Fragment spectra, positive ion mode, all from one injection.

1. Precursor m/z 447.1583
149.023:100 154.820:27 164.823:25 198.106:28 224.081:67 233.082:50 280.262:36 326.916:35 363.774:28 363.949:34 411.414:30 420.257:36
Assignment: Best ion formula, uncertain: C24H29Cl2N2O2+. Another ion of the same compound would help confirm this. RT = 348 s

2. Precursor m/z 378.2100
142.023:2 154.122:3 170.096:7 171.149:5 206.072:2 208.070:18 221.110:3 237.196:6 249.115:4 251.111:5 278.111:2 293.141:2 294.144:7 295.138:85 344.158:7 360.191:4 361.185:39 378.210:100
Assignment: Precursor loses NH3 to 361.185. Fragments with one fitting formula: 171.149 C9H19N2O+, 170.096 C12H12N+. Tentative formulas, best first: C16H29N5NaO4+ (score 0.16, explains 79%). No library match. RT = 366 s

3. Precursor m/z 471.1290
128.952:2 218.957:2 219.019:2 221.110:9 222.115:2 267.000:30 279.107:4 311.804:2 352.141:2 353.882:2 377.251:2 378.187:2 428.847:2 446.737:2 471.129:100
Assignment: Likely siloxane background ion. RT = 382 s

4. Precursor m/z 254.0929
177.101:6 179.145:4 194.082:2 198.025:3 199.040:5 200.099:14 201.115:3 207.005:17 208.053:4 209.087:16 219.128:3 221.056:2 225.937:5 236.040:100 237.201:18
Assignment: The ion is C13H17ClNO2+. This scan alone may not settle the call. Much of the strong signal is not assigned to this ion. RT = 392 s

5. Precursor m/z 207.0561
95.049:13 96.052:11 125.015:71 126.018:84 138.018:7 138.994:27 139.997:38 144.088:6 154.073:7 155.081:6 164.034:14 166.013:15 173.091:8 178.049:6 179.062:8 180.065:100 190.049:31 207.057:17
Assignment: Likely calcium adduct ion: CaC6H16N2OCl+. RT = 395 s

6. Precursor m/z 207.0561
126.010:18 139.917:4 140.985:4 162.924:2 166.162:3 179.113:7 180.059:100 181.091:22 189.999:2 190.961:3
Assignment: The ion is C12H12ClO+. This scan alone may not settle the call. Much of the strong signal is not assigned to this ion. RT = 395 s

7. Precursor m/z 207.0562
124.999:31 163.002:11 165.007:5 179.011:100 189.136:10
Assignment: The ion is C12H12ClO+. This scan alone may not settle the call. Much of the strong signal is not assigned to this ion. RT = 401 s

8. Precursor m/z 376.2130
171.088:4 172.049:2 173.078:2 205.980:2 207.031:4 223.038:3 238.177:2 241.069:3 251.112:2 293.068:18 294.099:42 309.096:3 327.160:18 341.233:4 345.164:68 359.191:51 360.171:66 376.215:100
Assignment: Best ion formula, uncertain: C21H31ClN3O+. This scan alone may not settle the call. Much of the strong signal is not assigned to this ion. RT = 407 s

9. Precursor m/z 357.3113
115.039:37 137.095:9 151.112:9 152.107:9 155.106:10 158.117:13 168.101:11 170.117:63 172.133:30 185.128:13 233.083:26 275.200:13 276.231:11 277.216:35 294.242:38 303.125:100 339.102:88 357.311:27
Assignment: Best ion formula, uncertain: C20H41N2O3+. RT = 410 s

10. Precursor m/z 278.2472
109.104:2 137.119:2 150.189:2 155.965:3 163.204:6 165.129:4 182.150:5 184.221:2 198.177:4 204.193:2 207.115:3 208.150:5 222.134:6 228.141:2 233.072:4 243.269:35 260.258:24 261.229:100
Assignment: The ion is C18H32NO+. This scan alone may not settle the call. Much of the strong signal is not assigned to this ion. RT = 415 s

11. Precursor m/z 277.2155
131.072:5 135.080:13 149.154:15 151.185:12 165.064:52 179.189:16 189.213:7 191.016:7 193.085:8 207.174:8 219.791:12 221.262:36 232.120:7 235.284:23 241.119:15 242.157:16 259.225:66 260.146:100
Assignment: The ion is C18H29O2+. This scan alone may not settle the call. Much of the strong signal is not assigned to this ion. RT = 416 s

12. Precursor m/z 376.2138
140.026:1 154.123:2 170.096:4[C12H12N+] 171.149:4[C9H19N2O+] 206.073:13[C12H13ClN+] 221.110:1 237.196:5[C14H25N2O+] 276.115:2 293.141:63[C16H22ClN2O+ loss of C5H9N] 342.161:5 359.188:29[C21H28ClN2O+ loss of NH3] 376.214:100[precursor]
Assignment: C21H31ClN3O+; most likely C21H30ClN3O as [M+H]+. No structure assigned. RT = 417 s

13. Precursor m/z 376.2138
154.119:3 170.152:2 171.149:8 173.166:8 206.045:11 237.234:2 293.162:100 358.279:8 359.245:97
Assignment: Best ion formula, uncertain: C21H31ClN3O+. This scan alone may not settle the call. Much of the strong signal is not assigned to this ion. RT = 418 s

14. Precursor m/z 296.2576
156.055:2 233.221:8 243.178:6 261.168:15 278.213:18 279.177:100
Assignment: The ion is C18H34NO2+. This scan alone may not settle the call. Much of the strong signal is not assigned to this ion. RT = 419 s

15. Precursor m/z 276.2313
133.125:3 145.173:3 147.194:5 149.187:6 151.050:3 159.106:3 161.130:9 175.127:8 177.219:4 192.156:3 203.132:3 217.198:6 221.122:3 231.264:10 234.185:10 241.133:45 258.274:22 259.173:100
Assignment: The ion is C18H30NO+. This scan alone may not settle the call. Much of the strong signal is not assigned to this ion. RT = 430 s

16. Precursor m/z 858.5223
91.054:5[C7H7+] 93.070:3 95.085:5[C7H11+] 105.070:3 109.101:2 110.021:12[C3H5NNaO2+] 117.070:4 119.086:2 120.966:45 131.085:4 207.997:100[C3H8NNaO6P+] 443.250:2 465.234:2 487.218:5 651.531:5 673.514:10 771.482:7
Assignment: Likely the lipid PS 40:6 (C46H78NO10P, [M+Na]+). Another ion of the same compound would help confirm this. RT = 438 s

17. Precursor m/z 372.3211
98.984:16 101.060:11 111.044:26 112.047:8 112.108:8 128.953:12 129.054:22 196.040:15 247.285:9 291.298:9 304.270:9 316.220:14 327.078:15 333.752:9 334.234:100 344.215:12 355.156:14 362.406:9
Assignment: Fragments with one fitting formula: 129.054 C6H9O3+, 111.044 C6H7O2+, 101.060 C5H9O2+. No confident formula. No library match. RT = 452 s

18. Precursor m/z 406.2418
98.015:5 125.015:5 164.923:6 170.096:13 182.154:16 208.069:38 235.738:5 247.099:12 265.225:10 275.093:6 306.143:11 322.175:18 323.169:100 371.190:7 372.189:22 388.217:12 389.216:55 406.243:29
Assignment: Precursor loses NH3 to 389.216. Fragments with one fitting formula: 170.096 C12H12N+. No confident formula. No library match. RT = 464 s

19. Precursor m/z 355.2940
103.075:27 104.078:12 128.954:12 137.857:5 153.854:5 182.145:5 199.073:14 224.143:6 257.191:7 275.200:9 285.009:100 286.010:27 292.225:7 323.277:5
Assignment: Likely siloxane background ion. RT = 466 s

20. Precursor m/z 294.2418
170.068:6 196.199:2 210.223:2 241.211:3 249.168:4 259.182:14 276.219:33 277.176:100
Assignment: The ion is C18H32NO2+. This scan alone may not settle the call. Much of the strong signal is not assigned to this ion. RT = 470 s

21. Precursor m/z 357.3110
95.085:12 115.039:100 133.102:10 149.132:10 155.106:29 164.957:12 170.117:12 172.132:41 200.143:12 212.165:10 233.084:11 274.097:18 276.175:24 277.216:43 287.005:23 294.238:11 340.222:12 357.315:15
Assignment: Fragments with one fitting formula: 149.132 C11H17+, 115.039 C5H7O3+, 95.085 C7H11+. Tentative formulas, best first: C20H41N2O3+ (score 0.12, explains 45%). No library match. RT = 477 s

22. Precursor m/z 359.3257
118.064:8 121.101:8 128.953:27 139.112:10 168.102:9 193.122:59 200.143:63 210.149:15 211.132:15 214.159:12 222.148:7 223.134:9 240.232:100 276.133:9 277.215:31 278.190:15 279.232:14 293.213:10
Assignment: Fragments with one fitting formula: 139.112 C9H15O+, 121.101 C9H13+, 118.064 C8H8N+. No confident formula. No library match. RT = 480 s

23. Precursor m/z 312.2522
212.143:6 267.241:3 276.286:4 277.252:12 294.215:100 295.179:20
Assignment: The ion is C18H34NO3+. This scan alone may not settle the call. Much of the strong signal is not assigned to this ion. RT = 484 s

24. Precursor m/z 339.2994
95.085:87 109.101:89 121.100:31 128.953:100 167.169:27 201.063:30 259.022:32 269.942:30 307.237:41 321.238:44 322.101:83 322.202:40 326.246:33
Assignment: Best ion formula, uncertain: C20H39N2O2+. This scan alone may not settle the call. RT = 515 s

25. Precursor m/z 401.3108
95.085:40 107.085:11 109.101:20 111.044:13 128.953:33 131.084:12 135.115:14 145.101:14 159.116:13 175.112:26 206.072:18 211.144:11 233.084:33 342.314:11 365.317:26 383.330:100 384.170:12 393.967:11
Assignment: Fragments with one fitting formula: 159.116 C12H15+, 145.101 C11H13+, 111.044 C6H7O2+, 109.101 C8H13+, 107.085 C8H11+, 95.085 C7H11+. No confident formula. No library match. RT = 516 s

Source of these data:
Sample origin: Mus musculus
Acquired on: LTQ Orbitrap Velos
Method: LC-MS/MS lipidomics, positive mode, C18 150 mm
Treatment: West Nile virus E218A mutant
Strain: C57BL/6J
Material: brain cortex
Time: 1 days
Extract: MPLEx chloroform/methanol, lipid phase
Title: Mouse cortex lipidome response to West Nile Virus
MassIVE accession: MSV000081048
